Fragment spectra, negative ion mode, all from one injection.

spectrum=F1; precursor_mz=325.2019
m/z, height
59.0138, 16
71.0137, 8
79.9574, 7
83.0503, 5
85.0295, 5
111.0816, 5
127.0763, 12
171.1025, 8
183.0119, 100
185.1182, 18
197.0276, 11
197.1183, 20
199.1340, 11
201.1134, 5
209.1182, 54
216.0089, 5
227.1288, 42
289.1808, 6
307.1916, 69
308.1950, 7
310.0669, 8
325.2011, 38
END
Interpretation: Ion C18H29O5-, likely [M-H]- of C18H30O5; structure open. (p = 0.95). Energy setting: 27.5.
Peak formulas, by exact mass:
325.2011 precursor
307.1916 C18H27O4- (loss of H2O)
289.1808 C18H25O3- (loss of 2 H2O)
227.1288 C12H19O4- (loss of C6H10O)
209.1182 C12H17O3-
201.1134 C10H17O4-
199.1340 C11H19O3-
197.1183 C11H17O3-
185.1182 C10H17O3-
171.1025 C9H15O3-
127.0763 C7H11O2-
111.0816 C7H11O-
85.0295 C4H5O2-
83.0503 C5H7O-
71.0137 C3H3O2-
59.0138 C2H3O2-

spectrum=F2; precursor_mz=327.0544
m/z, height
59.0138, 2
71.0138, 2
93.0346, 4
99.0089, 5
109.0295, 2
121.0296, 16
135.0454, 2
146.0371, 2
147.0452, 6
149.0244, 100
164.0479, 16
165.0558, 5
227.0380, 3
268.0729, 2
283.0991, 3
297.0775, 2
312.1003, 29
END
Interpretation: Formula candidates: C14H15O7S-, score 0.61; C17H12ClN2O3-, score 0.12. The first would be C14H16O7S as [M-H]-. Assuming C14H15O7S-: main product ions: 165.0558 C9H9O3-, 149.0244 C8H5O3-, 147.0452 C9H7O2-, 121.0296 C7H5O2-, 99.0089 C4H3O3-. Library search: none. Energy setting: 27.5.

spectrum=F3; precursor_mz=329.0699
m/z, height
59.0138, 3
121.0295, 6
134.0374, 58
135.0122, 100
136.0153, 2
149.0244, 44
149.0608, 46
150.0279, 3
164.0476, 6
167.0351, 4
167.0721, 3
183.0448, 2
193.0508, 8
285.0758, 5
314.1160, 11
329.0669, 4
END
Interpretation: Formula candidates: C14H17O7S-, score 0.55. The first would be C14H18O7S as [M-H]-. Assuming C14H17O7S-: main product ions: 193.0508 C10H9O4-, 149.0608 C9H9O2-, 149.0244 C8H5O3-, 135.0122 C4H7O3S-, 121.0295 C7H5O2-. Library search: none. Energy setting: 27.5.

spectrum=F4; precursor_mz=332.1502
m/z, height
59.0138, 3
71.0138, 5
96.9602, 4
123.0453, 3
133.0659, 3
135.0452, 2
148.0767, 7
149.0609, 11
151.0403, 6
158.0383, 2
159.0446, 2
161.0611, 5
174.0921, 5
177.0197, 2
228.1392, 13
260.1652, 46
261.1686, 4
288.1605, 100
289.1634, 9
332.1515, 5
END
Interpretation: Ion C18H22NO5-, likely [M-H]- of C18H23NO5; structure open. (p = 0.84). Energy setting: 27.5.
Peak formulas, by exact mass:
332.1515 precursor
288.1605 C17H22NO3- (loss of CO2)
228.1392 C15H18NO-
174.0921 C11H12NO-
161.0611 C10H9O2-
151.0403 C8H7O3-
149.0609 C9H9O2-
148.0767 C9H10NO-
71.0138 C3H3O2-
Candidates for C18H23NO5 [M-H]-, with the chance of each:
COC1=C(C)C(=O)OC1=C1OC2CCCN3C(=O)CCC3C2C1C 0.21
none of these 0.79

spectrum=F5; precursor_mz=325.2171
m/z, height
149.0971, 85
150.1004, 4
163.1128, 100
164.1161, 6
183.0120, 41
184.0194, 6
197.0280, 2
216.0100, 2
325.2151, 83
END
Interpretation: Low-mass fragments fit 163.1128 C11H15O-, 149.0971 C10H13O-. Formula: undetermined. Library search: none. Energy setting: 27.5.

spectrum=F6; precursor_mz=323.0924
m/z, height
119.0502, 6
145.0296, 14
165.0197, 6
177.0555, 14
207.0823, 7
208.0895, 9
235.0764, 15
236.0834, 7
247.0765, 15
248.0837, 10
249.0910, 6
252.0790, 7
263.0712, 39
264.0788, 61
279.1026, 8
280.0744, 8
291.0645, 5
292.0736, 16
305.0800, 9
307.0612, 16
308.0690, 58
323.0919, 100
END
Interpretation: Composition C19H15O5-; not identified further. (p = 1.00). Energy setting: 27.5.
Peak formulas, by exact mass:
323.0919 precursor
308.0690 C18H12O5-•
307.0612 C18H11O5- (loss of CH4)
280.0744 C17H12O4-•
279.1026 C18H15O3- (loss of CO2)
263.0712 C17H11O3- (loss of C2H4O2)
252.0790 C16H12O3-•
247.0765 C17H11O2- (loss of C2H4O3)
235.0764 C16H11O2- (loss of C3H4O3)
208.0895 C15H12O-•
207.0823 C15H11O-
177.0555 C10H9O3-
165.0197 C8H5O4-
145.0296 C9H5O2-
119.0502 C8H7O-

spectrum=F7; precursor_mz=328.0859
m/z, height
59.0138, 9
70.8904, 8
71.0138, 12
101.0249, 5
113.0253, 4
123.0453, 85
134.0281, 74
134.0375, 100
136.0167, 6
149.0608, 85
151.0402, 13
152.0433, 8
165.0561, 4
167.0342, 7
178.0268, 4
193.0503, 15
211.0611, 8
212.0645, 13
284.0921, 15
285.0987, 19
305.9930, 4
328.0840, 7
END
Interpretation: Tentative composition C14H18NO6S-. (p = 0.57). Energy setting: 27.5.
Peak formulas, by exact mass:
328.0840 precursor
211.0611 C10H11O5-
193.0503 C10H9O4-
151.0402 C8H7O3-
149.0608 C9H9O2-
134.0375 C8H6O2-•
134.0281 C4H8NO2S-
123.0453 C7H7O2-
101.0249 C4H5O3-
71.0138 C3H3O2-
59.0138 C2H3O2-

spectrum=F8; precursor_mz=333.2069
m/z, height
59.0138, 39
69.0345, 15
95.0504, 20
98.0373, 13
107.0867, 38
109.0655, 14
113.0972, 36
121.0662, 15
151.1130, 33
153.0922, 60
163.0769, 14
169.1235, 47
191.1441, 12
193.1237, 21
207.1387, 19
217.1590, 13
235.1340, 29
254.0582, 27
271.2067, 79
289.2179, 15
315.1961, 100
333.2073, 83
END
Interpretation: Composition C20H29O4-; not identified further. (p = 1.00). Energy setting: 27.5.
Peak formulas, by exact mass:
333.2073 precursor
289.2179 C19H29O2- (loss of CO2)
271.2067 C19H27O- (loss of CH2O3)
235.1340 C14H19O3- (loss of C6H10O)
207.1387 C13H19O2-
193.1237 C12H17O2-
191.1441 C13H19O-
169.1235 C10H17O2-
163.0769 C10H11O2-
153.0922 C9H13O2-
151.1130 C10H15O-
121.0662 C8H9O-
113.0972 C7H13O-
109.0655 C7H9O-
107.0867 C8H11-
95.0504 C6H7O-
69.0345 C4H5O-
59.0138 C2H3O2-

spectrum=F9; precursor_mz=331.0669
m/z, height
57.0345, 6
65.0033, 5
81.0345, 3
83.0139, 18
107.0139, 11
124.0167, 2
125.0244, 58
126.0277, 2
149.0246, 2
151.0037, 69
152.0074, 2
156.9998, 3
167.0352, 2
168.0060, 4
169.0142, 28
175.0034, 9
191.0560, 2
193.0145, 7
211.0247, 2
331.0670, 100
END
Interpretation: [M-H]- of C13H16O10; a weak lead is O=C(O)c1c(O)cc(OC2OC(CO)C(O)C(O)C2O)cc1O or something close to it. (p = 0.52). Energy setting: 27.5.
Peak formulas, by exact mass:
331.0670 precursor
193.0145 C9H5O5-
169.0142 C7H5O5-
125.0244 C6H5O3-
83.0139 C4H3O2-
81.0345 C5H5O-
65.0033 C4HO-
57.0345 C3H5O-
Candidates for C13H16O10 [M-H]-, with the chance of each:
O=C(O)c1c(O)cc(OC2OC(CO)C(O)C(O)C2O)cc1O 0.18
O=C(O)c1c(O)cc(O)cc1OC1OC(CO)C(O)C(O)C1O 0.05
none of these 0.77

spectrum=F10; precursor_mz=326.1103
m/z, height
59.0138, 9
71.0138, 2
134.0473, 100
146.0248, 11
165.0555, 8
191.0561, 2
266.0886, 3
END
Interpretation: [M+CH3COO]- of C10H13N5O4; best candidate, uncertain: Adenosine, Nc1ncnc2c1ncn2C1OC(CO)C(O)C1O. Likely class: Purine nucleosides. (p = 0.69). Energy setting: 27.5.
Peak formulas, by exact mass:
165.0555 C9H9O3-
134.0473 C5H4N5-
59.0138 C2H3O2-
Candidates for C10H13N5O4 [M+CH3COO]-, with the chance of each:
Adenosine, Nc1ncnc2c1ncn2C1OC(CO)C(O)C1O 0.69
none of these 0.31

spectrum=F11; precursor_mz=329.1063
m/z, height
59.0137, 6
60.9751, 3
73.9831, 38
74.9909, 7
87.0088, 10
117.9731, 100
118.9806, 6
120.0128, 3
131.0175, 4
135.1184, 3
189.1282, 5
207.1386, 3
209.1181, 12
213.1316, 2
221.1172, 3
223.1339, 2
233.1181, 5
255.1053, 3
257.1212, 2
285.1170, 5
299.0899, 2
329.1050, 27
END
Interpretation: Low-mass fragments fit 87.0088 C3H3O3-, 59.0137 C2H3O2-. Formula candidates: C15H21O6S-, score 0.39. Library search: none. Energy setting: 27.5.

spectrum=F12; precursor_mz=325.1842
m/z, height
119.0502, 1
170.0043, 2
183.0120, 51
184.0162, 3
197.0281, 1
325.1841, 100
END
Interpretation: [M-H]- of C18H30O3S; a weak lead is 4-dodecan-6-ylbenzenesulfonic acid, CCCCCCC(CCCCC)c1ccc(S(=O)(=O)O)cc1 or something close to it. Likely class: Benzene and substituted derivatives. (p = 0.52). Energy setting: 27.5.
Peak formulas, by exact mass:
325.1841 precursor
183.0120 C8H7O3S-
Candidates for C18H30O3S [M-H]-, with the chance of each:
4-dodecan-3-ylbenzenesulfonic acid, CCCCCCCCCC(CC)c1ccc(S(=O)(=O)O)cc1 0.30
4-dodecan-2-ylbenzenesulfonic acid, CCCCCCCCCCC(C)c1ccc(S(=O)(=O)O)cc1 0.09
4-dodecan-6-ylbenzenesulfonic acid, CCCCCCC(CCCCC)c1ccc(S(=O)(=O)O)cc1 0.03
4-(4,6,8-trimethylnonan-3-yl)benzenesulfonic acid, CCC(c1ccc(S(=O)(=O)O)cc1)C(C)CC(C)CC(C)C 0.03
none of these 0.55

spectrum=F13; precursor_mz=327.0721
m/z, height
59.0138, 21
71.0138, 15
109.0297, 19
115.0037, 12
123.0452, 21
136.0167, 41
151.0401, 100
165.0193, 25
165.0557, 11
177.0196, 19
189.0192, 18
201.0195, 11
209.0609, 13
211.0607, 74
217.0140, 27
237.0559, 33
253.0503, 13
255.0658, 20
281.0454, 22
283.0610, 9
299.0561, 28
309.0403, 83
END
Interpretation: Precursor loses C6H10O5 to 165.0193, C6H8O6 to 151.0401. Low-mass fragments fit 165.0193 C8H5O4-, 151.0401 C8H7O3-, 123.0452 C7H7O2-, 115.0037 C4H3O4-, 109.0297 C6H5O2-, 71.0138 C3H3O2-, 59.0138 C2H3O2-. Formula: undetermined. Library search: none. Energy setting: 27.5.

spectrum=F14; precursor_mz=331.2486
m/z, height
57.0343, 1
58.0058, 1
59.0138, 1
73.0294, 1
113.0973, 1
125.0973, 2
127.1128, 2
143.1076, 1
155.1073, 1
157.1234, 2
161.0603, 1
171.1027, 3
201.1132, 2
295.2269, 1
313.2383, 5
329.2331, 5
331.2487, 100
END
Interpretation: Composition C18H35O5-; not identified further. Likely class: Fatty Acyls. (p = 1.00). Energy setting: 27.5.
Peak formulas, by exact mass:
331.2487 precursor
313.2383 C18H33O4- (loss of H2O)
201.1132 C10H17O4-
171.1027 C9H15O3-
157.1234 C9H17O2-
155.1073 C9H15O2-
143.1076 C8H15O2-
127.1128 C8H15O-
125.0973 C8H13O-
113.0973 C7H13O-
73.0294 C3H5O2-
59.0138 C2H3O2-
57.0343 C3H5O-

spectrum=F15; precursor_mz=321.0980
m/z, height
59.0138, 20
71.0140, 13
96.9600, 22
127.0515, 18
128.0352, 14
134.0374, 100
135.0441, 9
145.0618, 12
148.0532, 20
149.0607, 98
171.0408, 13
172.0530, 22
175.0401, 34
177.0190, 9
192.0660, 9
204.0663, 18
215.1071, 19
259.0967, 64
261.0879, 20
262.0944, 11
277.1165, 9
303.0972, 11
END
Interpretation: Precursor loses C6H10O4 to 175.0401. Low-mass fragments fit 145.0618 C5H9N2O3-, 128.0352 C5H6NO3-, 127.0515 C5H7N2O2-, 71.0140 C3H3O2-, 59.0138 C2H3O2-. Formula: undetermined. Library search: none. Energy setting: 27.5.

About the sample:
Source given for the study: Adiantum capillus-veneris
MS platform: Q Exactive
Dataset: Reference metabolome of Adiantum capillus-veneris, several tissues, redundant spectra removed
